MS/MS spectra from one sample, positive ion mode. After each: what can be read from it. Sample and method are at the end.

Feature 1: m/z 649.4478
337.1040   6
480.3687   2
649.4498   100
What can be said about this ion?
Best ion formula, uncertain: C36H64NaO8+. What was isolated is the M+2 isotope of that ion. Retention 7.7 min.

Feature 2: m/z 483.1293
157.1014   10 (C12H13+)
159.0809   8 (C11H11O+)
161.0603   13 (C10H9O2+)
167.0863   15 (C13H11+)
171.0804   9 (C12H11O+)
185.0960   46 (C13H13O+)
195.0813   35 (C14H11O+)
196.0860   9
197.0952   14
198.0688   14
199.0748   10 (C13H11O2+)
213.0917   74 (C14H13O2+)
214.0959   13
215.1069   9 (C14H15O2+)
223.0754   9 (C15H11O2+)
241.0858   100 (C15H13O3+)
242.0907   21
243.1014   17 (C15H15O3+)
Best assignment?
Likely lactucopicrin, C=C1C(=O)OC2C3C(COC(=O)C(=O)O)=CC(=O)C3=C(C)CC(OC(=O)Cc3ccc(O)cc3)C12 or a close isomer (C25H22O10, [M+H]+). Estimated probability 0.80. Retention 4.6 min.
Candidates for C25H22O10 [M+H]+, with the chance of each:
- lactucopicrin, C=C1C(=O)OC2C3C(COC(=O)C(=O)O)=CC(=O)C3=C(C)CC(OC(=O)Cc3ccc(O)cc3)C12, p=0.48
- other, p=0.52

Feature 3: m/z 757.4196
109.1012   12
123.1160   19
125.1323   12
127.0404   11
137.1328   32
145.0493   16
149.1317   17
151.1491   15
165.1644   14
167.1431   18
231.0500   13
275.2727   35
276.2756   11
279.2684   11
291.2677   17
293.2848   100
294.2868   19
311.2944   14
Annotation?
Low-mass fragments fit 167.1431 C11H19O+, 165.1644 C12H21+, 137.1328 C10H17+, 125.1323 C9H17+, 109.1012 C8H13+. Formula: undetermined. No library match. Retention 4.7 min.

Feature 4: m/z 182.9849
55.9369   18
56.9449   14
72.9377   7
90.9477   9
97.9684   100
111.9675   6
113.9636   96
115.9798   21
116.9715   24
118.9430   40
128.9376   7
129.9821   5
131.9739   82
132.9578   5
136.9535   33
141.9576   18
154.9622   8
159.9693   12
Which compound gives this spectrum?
Reads as inorganic or metal-containing ion. Estimated probability 0.80. Retention 13.5 min.

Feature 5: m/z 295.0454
107.0504   3
117.0345   13 (C8H5O+)
135.0435   27 (C8H7O2+)
145.0283   24 (C9H5O2+)
163.0391   100 (C9H7O3+)
164.0437   9
273.0338   4
Which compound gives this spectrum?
Ion formula C13H11O8+; adduct and structure open. Estimated probability 1.00. Retention 4.8 min.
Candidates, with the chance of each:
- caftaric acid, O=C(C=Cc1ccc(O)c(O)c1)OC(C(=O)O)C(O)C(=O)O as [M+H-H2O]+, p=0.30
- O=C(O)C=C(OC(=O)C=Cc1ccc(O)c(O)c1)C(=O)O as [M+H]+ (in silico), p=0.08
- other, p=0.62

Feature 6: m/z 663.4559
337.0978   11 (C20H18O3P+)
371.2409   9
380.2448   10
383.1342   10
438.2859   19
439.2035   37 (C26H32O4P+)
440.1978   11
495.2648   100 (C30H40O4P+)
496.2646   26
496.8369   12
497.2755   11
551.3286   89 (C34H48O4P+)
552.3287   39
607.3876   57
608.3841   18
661.4455   10
663.4483   23
Annotation?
Likely Tris(2,4-di-tert-butylphenyl)phosphate, CC(C)(C)c1ccc(OP(=O)(Oc2ccc(C(C)(C)C)cc2C(C)(C)C)Oc2ccc(C(C)(C)C)cc2C(C)(C)C)c(C(C)(C)C)c1 (C42H63O4P, [M+H]+). Class: Organic phosphoric acids and derivatives. Estimated probability 0.82. Retention 11.9 min.
Candidates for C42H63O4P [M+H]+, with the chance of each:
- Tris(2,4-di-tert-butylphenyl)phosphate, CC(C)(C)c1ccc(OP(=O)(Oc2ccc(C(C)(C)C)cc2C(C)(C)C)Oc2ccc(C(C)(C)C)cc2C(C)(C)C)c(C(C)(C)C)c1, p=0.82
- other, p=0.18

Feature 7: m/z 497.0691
107.0484   4 (C7H7O+)
119.0478   4 (C6H8NaO+)
135.0423   11 (C6H8NaO2+)
145.0239   7
147.0446   67 (C9H7O2+)
148.0477   4
163.0396   100 (C9H7O3+)
164.0397   4
173.0044   13
185.0216   21 (C9H6NaO3+)
229.1206   3
237.0268   6
334.2422   5
335.0390   10 (C15H11O9+)
427.1648   8
428.1653   3
495.1876   6
What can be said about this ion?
Tentatively Chicoric acid, O=C(C=Cc1ccc(O)c(O)c1)OC(C(=O)O)C(OC(=O)C=Cc1ccc(O)c(O)c1)C(=O)O (C22H18O12, [M+Na]+). Class: Carboxylic acids and derivatives. Estimated probability 0.64. Retention 4.3 min.
Candidates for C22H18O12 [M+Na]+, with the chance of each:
- Chicoric acid, O=C(C=Cc1ccc(O)c(O)c1)OC(C(=O)O)C(OC(=O)C=Cc1ccc(O)c(O)c1)C(=O)O, p=0.64
- other, p=0.36

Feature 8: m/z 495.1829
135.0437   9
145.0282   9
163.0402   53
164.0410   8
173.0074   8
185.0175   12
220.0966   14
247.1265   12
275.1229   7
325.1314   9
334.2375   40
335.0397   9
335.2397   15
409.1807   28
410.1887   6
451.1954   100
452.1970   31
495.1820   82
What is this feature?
Best ion formula, uncertain: C22H32NaO11+. This scan alone may not settle the call. Retention 4.3 min.

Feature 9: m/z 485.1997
81.0363   3
145.0243   3
163.0396   7 (C9H7O3+)
185.0955   6 (C13H13O+)
195.0829   3
213.0917   9 (C14H13O2+)
237.1472   7 (C12H22NaO3+)
241.0862   6 (C15H13O3+)
271.0439   6
271.1216   5
381.1860   4
399.1915   14
415.1612   4 (C19H27O10+)
441.2103   65 (C20H34NaO9+)
442.2076   18
457.1742   7
483.2231   4
485.1993   100 (C21H34NaO11+ precursor)
Annotation?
Best ion formula, uncertain: C21H34NaO11+. Estimated probability 0.56. Retention 4.8 min.

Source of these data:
Source given for the study: food metagenome
Acquired on: maXis
Preparation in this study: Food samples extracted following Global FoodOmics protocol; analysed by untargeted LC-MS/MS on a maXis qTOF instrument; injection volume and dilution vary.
Run details: method: dilution 1x; material: romaine lettuce
Dataset: GFOP - subsets - Qemistree
